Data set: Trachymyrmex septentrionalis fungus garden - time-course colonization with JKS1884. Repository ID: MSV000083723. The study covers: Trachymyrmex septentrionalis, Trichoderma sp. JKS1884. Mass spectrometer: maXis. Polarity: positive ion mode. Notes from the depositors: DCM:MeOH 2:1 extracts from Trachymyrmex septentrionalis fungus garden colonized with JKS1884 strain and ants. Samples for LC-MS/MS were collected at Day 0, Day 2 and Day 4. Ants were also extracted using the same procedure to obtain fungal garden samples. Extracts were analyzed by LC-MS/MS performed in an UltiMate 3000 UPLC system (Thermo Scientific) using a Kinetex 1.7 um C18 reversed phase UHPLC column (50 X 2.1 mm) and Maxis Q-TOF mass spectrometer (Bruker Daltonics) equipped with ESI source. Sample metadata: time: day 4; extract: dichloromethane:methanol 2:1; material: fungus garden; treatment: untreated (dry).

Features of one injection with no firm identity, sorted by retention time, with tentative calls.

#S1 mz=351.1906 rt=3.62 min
msms = [(105.076, 5), (114.134, 3), (117.061, 2), (119.077, 3), (120.086, 4), (130.068, 2), (132.084, 57), (133.088, 4), (135.084, 5), (171.118, 1), (192.103, 100, "C11H14NO2+"), (193.106, 12), (229.160, 1), (285.184, 1)]
ID: Tentative composition C18H27N2O5+. This scan alone may not settle the call.

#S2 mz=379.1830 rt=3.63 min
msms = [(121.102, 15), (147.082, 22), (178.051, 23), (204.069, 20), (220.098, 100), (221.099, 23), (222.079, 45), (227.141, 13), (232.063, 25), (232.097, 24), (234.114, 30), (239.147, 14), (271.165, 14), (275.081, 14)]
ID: Small ions: 121.102 C9H13+. No confident formula. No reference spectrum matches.

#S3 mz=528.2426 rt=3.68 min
msms = [(191.044, 4, "C7H8N2NaO3+"), (205.058, 3), (206.092, 8, "C8H13N3NaO2+"), (222.086, 24, "C8H13N3NaO3+"), (227.142, 4), (250.079, 13, "C6H12N5O6+"), (268.162, 3, "C8H22N5O5+"), (301.150, 4, "C10H22N4NaO5+"), (302.155, 4), (321.154, 13, "C13H22N4NaO4+"), (398.165, 16, "C14H25N5NaO7+"), (510.236, 3, "C24H33N5NaO6+ (H2O lost)"), (511.200, 3), (528.242, 100, "precursor")]
ID: Ion C24H35N5NaO7+, likely [M+Na]+ of C24H35N5O7; structure open.

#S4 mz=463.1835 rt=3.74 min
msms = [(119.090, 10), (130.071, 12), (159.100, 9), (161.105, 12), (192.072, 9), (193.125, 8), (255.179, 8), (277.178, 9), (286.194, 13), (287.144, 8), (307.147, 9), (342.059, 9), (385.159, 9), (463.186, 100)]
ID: The ion is C24H28N2NaO6+. This ion alone may not settle the call.

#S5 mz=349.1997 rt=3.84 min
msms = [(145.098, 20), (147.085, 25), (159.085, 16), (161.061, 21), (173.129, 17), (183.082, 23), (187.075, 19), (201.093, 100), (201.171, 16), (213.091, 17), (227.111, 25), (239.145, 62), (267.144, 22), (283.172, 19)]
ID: Ion C20H29O5+, likely [M+H]+ of C20H28O5; structure open.

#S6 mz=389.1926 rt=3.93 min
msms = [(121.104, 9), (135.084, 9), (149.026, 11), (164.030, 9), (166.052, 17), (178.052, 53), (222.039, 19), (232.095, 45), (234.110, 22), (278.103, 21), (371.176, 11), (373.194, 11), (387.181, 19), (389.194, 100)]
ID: Tentative composition C20H30NaO6+. This scan alone may not settle the call.

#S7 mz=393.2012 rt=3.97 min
msms = [(166.049, 4), (178.051, 68, "C9H8NO3+"), (179.056, 3), (192.067, 19, "C10H10NO3+"), (194.046, 2), (222.037, 2), (232.099, 5, "C13H14NO3+"), (233.100, 2), (234.113, 100, "C13H16NO3+"), (235.117, 14), (236.118, 2), (250.109, 2), (262.106, 3), (391.203, 3)]
ID: Tentative composition C20H29N2O6+.

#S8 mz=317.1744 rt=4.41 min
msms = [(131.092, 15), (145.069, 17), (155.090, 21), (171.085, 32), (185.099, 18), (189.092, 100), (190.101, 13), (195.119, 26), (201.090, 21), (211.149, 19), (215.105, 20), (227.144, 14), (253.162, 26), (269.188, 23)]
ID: Ion C19H25O4+, likely [M+H]+ of C19H24O4; structure open.

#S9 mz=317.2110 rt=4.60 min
msms = [(145.105, 8), (157.069, 6), (159.084, 17), (161.097, 9, "C11H13O+"), (171.083, 9), (173.099, 15), (188.084, 8), (197.097, 6), (203.108, 100, "C13H15O2+"), (204.112, 11), (215.108, 11, "C14H15O2+"), (229.123, 8, "C15H17O2+ (C5H12O lost)"), (299.199, 10), (317.212, 7, "precursor")]
ID: Ion C20H29O3+, likely [M+H]+ of C20H28O3; structure open. This scan alone may not settle the call.
Candidates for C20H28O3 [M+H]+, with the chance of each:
- 11% Lagaspholones A, C=C1CCC2C(C3C1C1=C(CC(C)C1=O)C(O)C3(C)O)C2(C)C
- 89% not listed

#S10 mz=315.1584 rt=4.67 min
msms = [(145.067, 4), (157.068, 7), (159.083, 2), (171.083, 6), (173.062, 2), (187.077, 100, "C12H11O2+"), (188.081, 12), (199.077, 17, "C13H11O2+"), (200.080, 2), (213.092, 24, "C14H13O2+"), (214.096, 3), (227.144, 4, "C16H19O+ (C3H4O3 lost)"), (269.154, 4, "C18H21O2+ (CH2O2 lost)"), (315.159, 6, "precursor")]
ID: [M+H]+ of C19H22O4; best candidate, uncertain: CC(=O)c1ccc2c(c1)C(=O)CC1C(C)(C(=O)O)CCCC21C.
Candidates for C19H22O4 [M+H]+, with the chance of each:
- 60% CC(=O)c1ccc2c(c1)C(=O)CC1C(C)(C(=O)O)CCCC21C
- 40% not listed

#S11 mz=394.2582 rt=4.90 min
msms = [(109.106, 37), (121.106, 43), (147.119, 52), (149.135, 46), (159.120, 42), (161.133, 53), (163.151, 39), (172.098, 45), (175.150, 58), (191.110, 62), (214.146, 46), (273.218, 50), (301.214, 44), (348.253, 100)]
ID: The ion is C22H36NO5+. This scan alone may not settle the call.

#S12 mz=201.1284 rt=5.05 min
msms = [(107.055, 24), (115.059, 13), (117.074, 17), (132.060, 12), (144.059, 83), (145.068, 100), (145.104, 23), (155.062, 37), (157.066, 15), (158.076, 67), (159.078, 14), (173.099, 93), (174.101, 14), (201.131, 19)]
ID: Tentative composition C14H17O+. This scan alone may not settle the call. Some main peaks are unassigned, so the spectrum may be mixed.

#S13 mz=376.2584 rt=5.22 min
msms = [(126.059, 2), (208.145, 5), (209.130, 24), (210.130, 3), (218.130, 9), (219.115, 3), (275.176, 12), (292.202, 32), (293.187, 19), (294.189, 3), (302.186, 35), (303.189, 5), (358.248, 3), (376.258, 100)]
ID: Tentative formulas, best first: C21H34N3O3+ 0.89. The first would be C21H33N3O3 as [M+H]+. If C21H34N3O3+: assigned ions: 358.248 C21H32N3O2+, 302.186 C17H24N3O2+, 293.187 C16H25N2O3+, 292.202 C16H26N3O2+, 275.176 C16H23N2O2+, 219.115 C12H15N2O2+, 218.130 C12H16N3O+, 209.130 C11H17N2O2+, 208.145 C11H18N3O+. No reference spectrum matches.

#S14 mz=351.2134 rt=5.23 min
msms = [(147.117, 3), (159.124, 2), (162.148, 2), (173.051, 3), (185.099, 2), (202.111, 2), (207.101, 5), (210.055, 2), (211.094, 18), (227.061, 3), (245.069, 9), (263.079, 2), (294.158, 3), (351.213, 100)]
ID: The ion is C18H32NaO5+. This scan alone may not settle the call.

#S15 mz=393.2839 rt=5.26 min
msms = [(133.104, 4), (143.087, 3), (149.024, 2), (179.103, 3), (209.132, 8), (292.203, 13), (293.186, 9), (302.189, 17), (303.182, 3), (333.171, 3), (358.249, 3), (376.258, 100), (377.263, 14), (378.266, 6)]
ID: The ion is C21H37N4O3+.

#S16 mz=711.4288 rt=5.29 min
msms = [(205.123, 5, "C13H17O2+"), (207.101, 100, "C10H16NaO3+"), (208.104, 10), (221.116, 21, "C11H18NaO3+"), (233.114, 2), (247.084, 3), (279.121, 9, "C13H20NaO5+"), (280.126, 2), (333.203, 29, "C18H30NaO4+"), (334.207, 6), (367.208, 81, "C27H27O+"), (368.210, 16), (369.209, 4), (398.236, 2)]
ID: Tentative composition C36H64NaO12+.

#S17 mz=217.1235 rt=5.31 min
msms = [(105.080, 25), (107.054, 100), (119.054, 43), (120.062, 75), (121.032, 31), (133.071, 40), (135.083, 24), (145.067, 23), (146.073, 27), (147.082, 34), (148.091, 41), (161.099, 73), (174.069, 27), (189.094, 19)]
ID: Tentative composition C14H17O2+. This scan alone may not settle the call. Some main peaks are unassigned, so the spectrum may be mixed.

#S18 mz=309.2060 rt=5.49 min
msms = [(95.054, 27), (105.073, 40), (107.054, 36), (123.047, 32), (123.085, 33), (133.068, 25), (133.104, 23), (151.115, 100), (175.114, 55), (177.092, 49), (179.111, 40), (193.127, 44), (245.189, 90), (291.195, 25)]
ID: The ion is C18H29O4+. This scan alone may not settle the call. Some main peaks are unassigned, so the spectrum may be mixed.

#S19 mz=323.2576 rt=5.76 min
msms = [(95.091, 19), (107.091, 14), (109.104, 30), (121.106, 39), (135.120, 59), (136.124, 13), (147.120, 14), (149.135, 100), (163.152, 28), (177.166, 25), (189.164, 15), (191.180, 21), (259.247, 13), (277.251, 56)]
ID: The ion is C20H35O3+. This scan alone may not settle the call. Some main peaks are unassigned, so the spectrum may be mixed.

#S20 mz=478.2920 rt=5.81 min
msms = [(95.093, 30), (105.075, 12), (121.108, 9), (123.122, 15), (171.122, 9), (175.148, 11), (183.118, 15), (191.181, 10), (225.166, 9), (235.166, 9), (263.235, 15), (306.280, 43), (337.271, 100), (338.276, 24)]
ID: The ion is C23H45NO7P+.

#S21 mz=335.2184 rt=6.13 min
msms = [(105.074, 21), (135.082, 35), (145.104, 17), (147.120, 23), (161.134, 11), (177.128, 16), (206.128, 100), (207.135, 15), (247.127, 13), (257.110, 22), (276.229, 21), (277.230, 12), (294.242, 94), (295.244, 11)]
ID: Tentative composition C18H32NaO4+. This scan alone may not settle the call. Some main peaks are unassigned, so the spectrum may be mixed.

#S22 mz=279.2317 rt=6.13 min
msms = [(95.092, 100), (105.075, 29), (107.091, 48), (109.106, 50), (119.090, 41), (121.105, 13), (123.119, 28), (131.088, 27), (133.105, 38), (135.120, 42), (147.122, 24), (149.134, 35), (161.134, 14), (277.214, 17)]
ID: The ion is C18H31O2+. This scan alone may not settle the call. Some main peaks are unassigned, so the spectrum may be mixed.

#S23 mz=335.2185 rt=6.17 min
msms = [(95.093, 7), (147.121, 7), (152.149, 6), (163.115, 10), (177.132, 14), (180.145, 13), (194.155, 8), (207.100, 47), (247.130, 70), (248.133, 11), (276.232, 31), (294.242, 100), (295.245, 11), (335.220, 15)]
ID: Tentative composition C18H32NaO4+. This scan alone may not settle the call.

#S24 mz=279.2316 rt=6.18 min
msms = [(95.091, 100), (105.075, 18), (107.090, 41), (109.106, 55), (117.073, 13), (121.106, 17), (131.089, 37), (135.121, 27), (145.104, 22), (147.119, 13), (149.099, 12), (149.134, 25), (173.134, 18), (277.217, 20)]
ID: The ion is C18H31O2+. This scan alone may not settle the call. Some main peaks are unassigned, so the spectrum may be mixed.

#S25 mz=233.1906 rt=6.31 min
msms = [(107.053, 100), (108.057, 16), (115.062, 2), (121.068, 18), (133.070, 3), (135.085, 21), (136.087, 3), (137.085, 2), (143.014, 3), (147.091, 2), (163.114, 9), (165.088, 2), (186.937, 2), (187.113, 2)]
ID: Tentative composition C16H25O+. This scan alone may not settle the call. Some main peaks are unassigned, so the spectrum may be mixed.

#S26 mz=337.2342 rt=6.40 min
msms = [(102.094, 9), (107.052, 8), (123.125, 8), (163.155, 7), (194.155, 6), (200.114, 6), (235.132, 100, "C12H20NaO3+"), (236.132, 16), (254.737, 6), (258.106, 7), (278.249, 15), (294.241, 13), (296.262, 41), (335.185, 9)]
ID: Tentative composition C18H34NaO4+.
Candidates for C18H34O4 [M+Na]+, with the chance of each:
- 11% Dibutyl sebacate, CCCCOC(=O)CCCCCCCCC(=O)OCCCC
- 89% not listed

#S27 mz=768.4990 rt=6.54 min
msms = [(169.136, 13), (197.130, 39, "C10H17N2O2+"), (229.157, 7, "C11H21N2O3+"), (257.127, 7), (282.181, 100), (283.184, 20), (339.203, 8), (356.228, 15), (357.213, 13), (367.273, 8), (374.239, 13), (395.263, 24), (523.324, 15), (768.499, 38, "precursor")]
ID: Tentative composition C36H66N9O9+.

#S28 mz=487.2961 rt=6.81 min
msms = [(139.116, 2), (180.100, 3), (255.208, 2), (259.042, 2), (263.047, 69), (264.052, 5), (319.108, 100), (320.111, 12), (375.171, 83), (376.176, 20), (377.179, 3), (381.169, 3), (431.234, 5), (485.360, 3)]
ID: Tentative composition C29H44O4P+. This scan alone may not settle the call.

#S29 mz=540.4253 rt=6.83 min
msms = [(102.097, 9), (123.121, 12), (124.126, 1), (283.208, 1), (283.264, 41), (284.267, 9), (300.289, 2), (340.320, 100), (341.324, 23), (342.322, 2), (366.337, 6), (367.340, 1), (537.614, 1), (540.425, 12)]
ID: Tentative composition C31H58NO6+. This scan alone may not settle the call.
